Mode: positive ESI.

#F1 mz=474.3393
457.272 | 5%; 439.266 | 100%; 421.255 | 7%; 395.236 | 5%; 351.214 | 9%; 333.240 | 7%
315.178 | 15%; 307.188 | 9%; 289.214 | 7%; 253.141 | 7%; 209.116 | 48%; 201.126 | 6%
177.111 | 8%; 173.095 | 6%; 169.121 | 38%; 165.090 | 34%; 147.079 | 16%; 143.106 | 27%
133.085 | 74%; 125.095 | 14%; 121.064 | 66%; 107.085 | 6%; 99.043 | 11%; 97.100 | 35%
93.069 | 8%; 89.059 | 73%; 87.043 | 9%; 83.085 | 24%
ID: Ion formula probably C25H48NO7+. This ion alone may not settle the call. Estimated probability 0.84. Observed at 482 s.
Peaks: 83.085 C6H11+; 87.043 C4H7O2+; 93.069 C7H9+; 97.100 C7H13+; 99.043 C5H7O2+; 107.085 C8H11+; 121.064 C8H9O+; 125.095 C8H13O+; 143.106 C8H15O2+; 147.079 C10H11O+; 165.090 C10H13O2+; 169.121 C10H17O2+; 173.095 C12H13O+; 201.126 C14H17O+; 209.116 C12H17O3+; 253.141 C14H21O4+; 315.178 C16H27O6+

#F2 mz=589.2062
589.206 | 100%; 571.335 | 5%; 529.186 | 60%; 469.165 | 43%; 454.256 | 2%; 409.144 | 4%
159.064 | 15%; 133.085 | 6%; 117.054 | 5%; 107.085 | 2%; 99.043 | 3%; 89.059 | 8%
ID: Ion formula probably C24H38NaO15+. Estimated probability 0.71. Observed at 476 s.
Peaks: 89.059 C4H9O2+; 99.043 C5H7O2+; 117.054 C5H9O3+; 133.085 C6H13O3+; 159.064 C7H11O4+; 409.144 C18H26NaO9+; 469.165 C20H30NaO11+; 529.186 C22H34NaO13+; 589.206 precursor

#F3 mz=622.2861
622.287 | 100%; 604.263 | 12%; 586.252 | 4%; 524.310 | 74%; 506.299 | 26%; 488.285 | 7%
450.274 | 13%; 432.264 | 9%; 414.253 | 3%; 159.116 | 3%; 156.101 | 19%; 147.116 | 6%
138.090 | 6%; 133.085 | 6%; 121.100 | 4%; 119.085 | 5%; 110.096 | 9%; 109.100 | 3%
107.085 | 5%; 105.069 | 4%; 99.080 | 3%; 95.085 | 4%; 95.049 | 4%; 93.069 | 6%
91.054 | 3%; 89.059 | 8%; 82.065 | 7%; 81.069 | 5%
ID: Neutral losses: H3PO4 to 524.310. By mass alone: 156.101 C8H14NO2+, 147.116 C11H15+, 138.090 C8H12NO+, 133.085 C6H13O3+, 121.100 C9H13+, 119.085 C9H11+, 110.096 C7H12N+, 107.085 C8H11+, 105.069 C8H9+, 95.085 C7H11+, 95.049 C6H7O+, 93.069 C7H9+, 89.059 C4H9O2+, 82.065 C5H8N+, 81.069 C6H9+. Observed at 481 s.

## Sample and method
Source given for the study: environmental samples
MS platform: Q Exactive
Preparation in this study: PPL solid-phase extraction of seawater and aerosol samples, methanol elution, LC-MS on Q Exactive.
This injection: time: bloom 3; extract: PPL solid-phase extraction, methanol elution
Dataset: IIN - MART2018 Sea Spray Aerosol
Keywords: Aerosol, DOM, Sea Spray Aerosol, Non-targted metabolomics
Repository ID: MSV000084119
